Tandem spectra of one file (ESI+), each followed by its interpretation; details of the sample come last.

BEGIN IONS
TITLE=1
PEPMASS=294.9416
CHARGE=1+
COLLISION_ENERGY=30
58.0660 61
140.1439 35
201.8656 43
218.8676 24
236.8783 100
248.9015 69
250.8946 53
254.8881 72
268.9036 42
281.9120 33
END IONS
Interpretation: Reads as inorganic or metal-containing ion. Estimated probability 0.80. Eluted at 798 s.

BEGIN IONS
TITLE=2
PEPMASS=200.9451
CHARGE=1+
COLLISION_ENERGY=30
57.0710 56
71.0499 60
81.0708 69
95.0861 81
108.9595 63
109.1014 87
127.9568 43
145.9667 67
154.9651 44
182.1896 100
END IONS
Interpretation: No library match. Formula: undetermined. The spectrum may be mixed. Eluted at 816 s.

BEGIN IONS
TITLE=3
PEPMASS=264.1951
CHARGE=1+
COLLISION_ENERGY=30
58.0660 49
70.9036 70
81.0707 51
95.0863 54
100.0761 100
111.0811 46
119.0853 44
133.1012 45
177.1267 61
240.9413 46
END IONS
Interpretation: Tentative composition C16H26NO2+. Estimated probability 0.89. Eluted at 810 s.
Assigned peaks: 133.1012 C10H13+ (loss of C6H13NO2); 119.0853 C9H11+ (loss of C7H15NO2); 111.0811 C7H11O+ (loss of C9H15NO); 100.0761 C5H10NO+ (loss of C11H16O); 95.0863 C7H11+ (loss of C9H15NO2); 81.0707 C6H9+ (loss of C10H17NO2); 58.0660 C3H8N+
Ranked candidates for C16H25NO2 [M+H]+: Cyclexanone, O=C1CCCC1(CCN1CCOCC1)C1=CCCC1, p=25%; not listed, p=75%

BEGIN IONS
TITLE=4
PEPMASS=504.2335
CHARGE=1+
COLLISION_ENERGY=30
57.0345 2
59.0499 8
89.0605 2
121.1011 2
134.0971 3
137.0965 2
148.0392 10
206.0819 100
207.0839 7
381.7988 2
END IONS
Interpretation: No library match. Candidate ion formulas, none certain: C25H34N3O8+ 0.40. Low-mass fragments fit 59.0499 C3H7O+. Eluted at 809 s.

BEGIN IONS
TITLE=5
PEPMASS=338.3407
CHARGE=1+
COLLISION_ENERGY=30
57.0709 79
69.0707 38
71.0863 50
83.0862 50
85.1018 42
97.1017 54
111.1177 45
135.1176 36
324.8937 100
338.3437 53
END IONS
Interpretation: The ion is C22H44NO+. Estimated probability 0.99. Eluted at 807 s.
Assigned peaks: 338.3437 precursor; 135.1176 C10H15+; 111.1177 C8H15+; 97.1017 C7H13+; 85.1018 C6H13+; 83.0862 C6H11+; 71.0863 C5H11+; 69.0707 C5H9+; 57.0709 C4H9+

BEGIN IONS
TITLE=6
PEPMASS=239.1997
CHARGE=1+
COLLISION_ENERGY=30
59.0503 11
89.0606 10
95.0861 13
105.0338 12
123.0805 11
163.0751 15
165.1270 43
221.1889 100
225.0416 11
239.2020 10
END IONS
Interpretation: The ion is C15H27O2+. Eluted at 819 s.

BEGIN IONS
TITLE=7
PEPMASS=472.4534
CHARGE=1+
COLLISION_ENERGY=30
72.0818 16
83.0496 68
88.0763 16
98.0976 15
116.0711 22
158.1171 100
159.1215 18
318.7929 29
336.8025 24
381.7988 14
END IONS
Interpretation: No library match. Formula: undetermined. Low-mass fragments fit 116.0711 C5H10NO2+, 88.0763 C4H10NO+, 83.0496 C5H7O+. Eluted at 802 s.

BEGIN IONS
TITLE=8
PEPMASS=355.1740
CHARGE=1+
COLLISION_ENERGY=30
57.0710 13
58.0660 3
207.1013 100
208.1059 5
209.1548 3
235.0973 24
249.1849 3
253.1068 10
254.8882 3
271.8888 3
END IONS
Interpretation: Likely formula C18H26O7 ([M+H]+, ion C18H27O7+). Eluted at 801 s.

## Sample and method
Species: Homo sapiens
Instrument: Agilent 6545 QTOF
Material: breast cancer cells
Genotype: KDM2B knockdown (shKDM2B)
Extract: 80% methanol
Strain: MDA-MB-231
Sample: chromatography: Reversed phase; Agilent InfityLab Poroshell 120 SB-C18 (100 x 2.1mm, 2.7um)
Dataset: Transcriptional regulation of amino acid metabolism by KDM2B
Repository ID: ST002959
